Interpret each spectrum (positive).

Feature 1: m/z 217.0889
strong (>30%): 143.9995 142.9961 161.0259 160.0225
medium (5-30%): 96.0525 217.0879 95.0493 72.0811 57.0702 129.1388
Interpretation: Reads as magnesium adduct ion (MgC4H16N3O4Na+). (p = 0.55). Retention 11.9 min. Collision energy 30.

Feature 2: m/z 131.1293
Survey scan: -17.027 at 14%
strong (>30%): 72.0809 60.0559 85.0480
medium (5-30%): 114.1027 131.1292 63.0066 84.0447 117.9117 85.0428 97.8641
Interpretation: Tentatively Agmatine, N=C(N)NCCCCN (C5H14N4, [M+H]+). Class: Organonitrogen compounds. (p = 0.69). Retention 12.0 min. Collision energy 30.
Candidates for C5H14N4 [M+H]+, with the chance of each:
  Agmatine, N=C(N)NCCCCN 69%
  something else 31%

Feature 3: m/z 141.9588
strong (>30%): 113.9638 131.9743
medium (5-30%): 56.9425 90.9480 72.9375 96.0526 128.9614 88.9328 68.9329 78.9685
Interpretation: Likely inorganic or metal-containing ion. (p = 0.80). Retention 11.9 min. Collision energy 30.

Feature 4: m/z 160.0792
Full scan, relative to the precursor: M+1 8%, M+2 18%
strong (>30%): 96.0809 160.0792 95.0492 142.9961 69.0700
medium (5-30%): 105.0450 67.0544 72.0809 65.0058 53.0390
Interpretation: Fragment formulas: 96.0809 C6H10N+, 95.0492 C6H7O+, 72.0809 C4H10N+, 69.0700 C5H9+, 67.0544 C5H7+, 65.0058 CH5OS+. Tentatively 6-methylsulfinylhexanenitrile, C[S+]([O-])CCCCCC#N (C7H13NOS, [M+H]+). (p = 0.51). Retention 11.9 min. Collision energy 30.
Candidates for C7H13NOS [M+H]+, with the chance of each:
  6-methylsulfinylhexanenitrile, C[S+]([O-])CCCCCC#N 51%
  6-(methylthio)hexanenitrile oxide, CSCCCCCC#[N+][O-] 7%
  something else 42%

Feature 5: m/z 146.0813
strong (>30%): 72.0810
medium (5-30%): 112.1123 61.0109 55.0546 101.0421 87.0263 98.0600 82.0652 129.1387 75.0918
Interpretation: Fragment formulas: 98.0600 C5H8NO+, 82.0652 C5H8N+, 72.0810 C4H10N+, 55.0546 C4H7+. C6H12NO3+; most likely C6H11NO3 as [M+H]+. No structure assigned. (p = 0.88) The spectrum may be mixed. Retention 11.9 min. Collision energy 30.
Candidates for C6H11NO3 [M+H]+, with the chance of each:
  2-formamido-3-methylbutanoic acid, CC(C)C(NC=O)C(=O)O 7%
  3-amino-4-methyl-2-oxopentanoic acid, CC(C)C(N)C(=O)C(=O)O 5%
  N-Isobutyrylglycine, CC(C)C(=O)NCC(=O)O 4%
  something else 84%

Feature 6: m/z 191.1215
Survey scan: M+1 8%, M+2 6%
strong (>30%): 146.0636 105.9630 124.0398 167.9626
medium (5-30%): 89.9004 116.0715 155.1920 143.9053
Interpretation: Ion formula probably C8H19N2OS+. Retention 11.9 min. Collision energy 30.

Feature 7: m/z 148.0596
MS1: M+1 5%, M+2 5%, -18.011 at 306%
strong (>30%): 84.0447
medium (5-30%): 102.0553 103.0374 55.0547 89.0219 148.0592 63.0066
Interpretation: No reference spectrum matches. No formula scored well. Neutral losses: CH3NO to 103.0374. Low-mass fragments fit 102.0553 C4H8NO2+, 84.0447 C4H6NO+. Retention 11.9 min. Collision energy 30.

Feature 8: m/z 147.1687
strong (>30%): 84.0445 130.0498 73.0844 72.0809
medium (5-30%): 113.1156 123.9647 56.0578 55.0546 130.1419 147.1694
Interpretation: The ion is C7H20N3+. The selected precursor is its M+1 isotope peak. The spectrum may be mixed. Retention 12.0 min. Collision energy 30.

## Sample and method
Sample origin: Arabidopsis thaliana
MS platform: Thermo Q Exactive HF hybrid Orbitrap
Material: plant tissue
Method: HILIC amide, positive mode
Title: Arabidopsis Nit1 knockout metabolomics
